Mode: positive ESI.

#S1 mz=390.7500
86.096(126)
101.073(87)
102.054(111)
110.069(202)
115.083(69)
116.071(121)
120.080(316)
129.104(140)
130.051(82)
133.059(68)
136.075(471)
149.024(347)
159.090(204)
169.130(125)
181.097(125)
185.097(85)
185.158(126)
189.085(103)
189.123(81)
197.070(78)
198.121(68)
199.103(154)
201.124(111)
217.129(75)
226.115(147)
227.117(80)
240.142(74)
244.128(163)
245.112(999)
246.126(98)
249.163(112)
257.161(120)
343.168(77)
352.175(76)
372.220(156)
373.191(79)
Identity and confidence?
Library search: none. No confident formula. Small ions: 159.090 C10H11N2+, 136.075 C8H10NO+, 120.080 C8H10N+, 110.069 C5H8N3+, 102.054 C4H8NO2+, 86.096 C5H12N+. Often a marker: 159.090 (tryptophan immonium), 136.075 (tyrosine immonium), 120.080 (phenylalanine immonium); isomers are possible. RT 178 s.

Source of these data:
Source: Mus musculus
Instrument: maXis
Preparation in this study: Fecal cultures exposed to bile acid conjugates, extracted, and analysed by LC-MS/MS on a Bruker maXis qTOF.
Sample: dose: 25 uM; material: fecal culture; method: LC-MS maXis; treatment: Tyr-conjugated bile acid
Dataset: Fecul Cultures with Microbially Conjugated Bile Acids
